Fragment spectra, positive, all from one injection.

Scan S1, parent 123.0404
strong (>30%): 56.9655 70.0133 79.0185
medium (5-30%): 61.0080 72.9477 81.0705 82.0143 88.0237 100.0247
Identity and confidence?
Probably not a sample metabolite as such: magnesium adduct ion, MgC4H7N2O+. Confidence 0.75. Retention time: 764 s.

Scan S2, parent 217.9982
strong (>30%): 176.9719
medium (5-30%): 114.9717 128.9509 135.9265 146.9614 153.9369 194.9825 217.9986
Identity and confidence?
Reads as inorganic or metal-containing ion. Confidence 0.80. Retention time: 764 s.

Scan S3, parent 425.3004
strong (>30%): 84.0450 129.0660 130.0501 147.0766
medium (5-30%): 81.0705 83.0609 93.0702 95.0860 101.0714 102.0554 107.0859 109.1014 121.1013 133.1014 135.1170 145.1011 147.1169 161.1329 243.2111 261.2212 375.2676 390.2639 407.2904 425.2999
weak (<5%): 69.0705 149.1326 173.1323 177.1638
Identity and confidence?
Ion C23H41N2O5+, likely [M+H]+ of C23H40N2O5; structure open. Class: Carboxylic acids and derivatives. Confidence 0.90. Retention time: 764 s.
Peak formulas, by exact mass: m/z 69.0705 C5H9+; m/z 81.0705 C6H9+; m/z 83.0609 C4H7N2+; m/z 84.0450 C4H6NO+; m/z 93.0702 C7H9+; m/z 95.0860 C7H11+; m/z 101.0714 C4H9N2O+; m/z 102.0554 C4H8NO2+; m/z 107.0859 C8H11+; m/z 109.1014 C8H13+; m/z 121.1013 C9H13+; m/z 129.0660 C5H9N2O2+; m/z 130.0501 C5H8NO3+; m/z 133.1014 C10H13+; m/z 135.1170 C10H15+; m/z 145.1011 C11H13+; m/z 147.0766 C5H11N2O3+; m/z 147.1169 C11H15+; m/z 149.1326 C11H17+; m/z 161.1329 C12H17+; m/z 173.1323 C13H17+; m/z 177.1638 C13H21+; m/z 243.2111 C18H27+; m/z 261.2212 C18H29O+; m/z 390.2639 C23H36NO4+ (loss of H2O + NH3); m/z 407.2904 C23H39N2O4+ (loss of H2O); m/z 425.2999 C23H41N2O5+ precursor

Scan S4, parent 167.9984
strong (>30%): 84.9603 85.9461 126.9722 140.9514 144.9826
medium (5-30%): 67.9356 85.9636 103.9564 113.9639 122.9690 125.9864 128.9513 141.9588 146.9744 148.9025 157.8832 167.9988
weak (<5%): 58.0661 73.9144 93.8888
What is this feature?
Reads as inorganic or metal-containing ion. Confidence 0.80. Retention time: 764 s.

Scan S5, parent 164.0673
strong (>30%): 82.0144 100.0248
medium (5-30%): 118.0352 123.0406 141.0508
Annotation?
Probably not a sample metabolite as such: magnesium adduct ion, MgC6H10N3O+. Confidence 0.56. Retention time: 765 s.

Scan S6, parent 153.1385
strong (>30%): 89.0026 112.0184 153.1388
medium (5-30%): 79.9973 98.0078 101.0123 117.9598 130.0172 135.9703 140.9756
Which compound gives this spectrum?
Composition C9H17N2+; not identified further. This ion alone may not settle the call. Much of the strong signal is not assigned to this ion. Retention time: 765 s.

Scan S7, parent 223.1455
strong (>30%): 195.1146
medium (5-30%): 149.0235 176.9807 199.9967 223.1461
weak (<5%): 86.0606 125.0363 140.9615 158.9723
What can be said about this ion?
Best ion formula, uncertain: C10H24O3P+. The call may need more than this one scan. Confidence 0.83. Retention time: 765 s.
Chance of each structure for C10H23O3P [M+H]+: ethoxy(octyl)phosphinic acid, CCCCCCCCP(=O)(O)OCC, p=0.17; none of these, p=0.83
Peak formulas, by exact mass: m/z 125.0363 C3H10O3P+ (loss of C7H14); m/z 195.1146 C8H20O3P+ (loss of C2H4); m/z 223.1461 C10H24O3P+ precursor

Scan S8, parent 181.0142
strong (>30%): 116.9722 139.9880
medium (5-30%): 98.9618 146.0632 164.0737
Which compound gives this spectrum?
Reads as inorganic or metal-containing ion. Confidence 0.80. Retention time: 766 s.

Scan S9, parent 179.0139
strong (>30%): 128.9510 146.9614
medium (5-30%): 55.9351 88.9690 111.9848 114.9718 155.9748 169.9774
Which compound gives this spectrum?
Reads as inorganic or metal-containing ion. Confidence 0.80. Retention time: 766 s.

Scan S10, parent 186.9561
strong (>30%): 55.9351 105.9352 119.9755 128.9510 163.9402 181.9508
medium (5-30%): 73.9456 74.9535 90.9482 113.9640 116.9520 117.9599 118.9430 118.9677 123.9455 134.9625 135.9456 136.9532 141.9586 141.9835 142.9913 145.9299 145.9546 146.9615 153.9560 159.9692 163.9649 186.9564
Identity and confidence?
Reads as inorganic or metal-containing ion. Confidence 0.80. Retention time: 767 s.

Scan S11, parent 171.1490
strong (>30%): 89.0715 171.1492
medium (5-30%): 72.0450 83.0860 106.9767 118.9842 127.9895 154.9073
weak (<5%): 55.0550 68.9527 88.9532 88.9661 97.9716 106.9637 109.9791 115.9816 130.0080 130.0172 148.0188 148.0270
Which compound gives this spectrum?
Likely 3-Cyclohexyl-1,1-dimethylurea, CN(C)C(=O)NC1CCCCC1 (C9H18N2O, [M+H]+). Confidence 0.72. Retention time: 768 s.
Chance of each structure for C9H18N2O [M+H]+: 3-Cyclohexyl-1,1-dimethylurea, CN(C)C(=O)NC1CCCCC1, p=0.72; none of these, p=0.28
Peak formulas, by exact mass: m/z 55.0550 C4H7+; m/z 72.0450 C3H6NO+ (loss of C6H13N); m/z 83.0860 C6H11+ from *C1CCCCC1; m/z 89.0715 C3H9N2O+ (loss of C6H10); m/z 171.1492 C9H19N2O+ precursor

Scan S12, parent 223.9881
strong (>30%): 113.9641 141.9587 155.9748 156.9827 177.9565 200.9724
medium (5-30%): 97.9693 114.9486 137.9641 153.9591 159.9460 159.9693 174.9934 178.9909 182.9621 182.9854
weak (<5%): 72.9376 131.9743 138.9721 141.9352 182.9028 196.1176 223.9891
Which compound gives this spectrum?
Reads as inorganic or metal-containing ion. Confidence 0.80. Retention time: 769 s.

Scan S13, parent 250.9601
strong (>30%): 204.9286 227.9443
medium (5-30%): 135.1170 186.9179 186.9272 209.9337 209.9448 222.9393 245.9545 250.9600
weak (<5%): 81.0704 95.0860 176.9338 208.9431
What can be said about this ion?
Reads as inorganic or metal-containing ion. Confidence 0.80. Retention time: 769 s.

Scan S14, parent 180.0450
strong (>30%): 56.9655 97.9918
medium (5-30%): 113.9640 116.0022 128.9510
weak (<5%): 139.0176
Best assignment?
Probably not a sample metabolite as such: calcium adduct ion, CaC6H10N3O+. Confidence 0.94. Retention time: 770 s.

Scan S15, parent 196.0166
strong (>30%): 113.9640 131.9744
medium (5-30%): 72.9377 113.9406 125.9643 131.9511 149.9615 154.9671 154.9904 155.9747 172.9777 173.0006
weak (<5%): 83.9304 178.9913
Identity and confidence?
Reads as inorganic or metal-containing ion. Confidence 0.80. Retention time: 770 s.

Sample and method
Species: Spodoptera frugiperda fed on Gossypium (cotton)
MS platform: Q Exactive
Preparation in this study: C18 reversed-phase UPLC on a Thermo Q Exactive, positive polarity, data-dependent MS/MS.
Method: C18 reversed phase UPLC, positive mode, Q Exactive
Material: larval midgut content
Dataset: Massive Cotton pos gutcontent faeces
Repository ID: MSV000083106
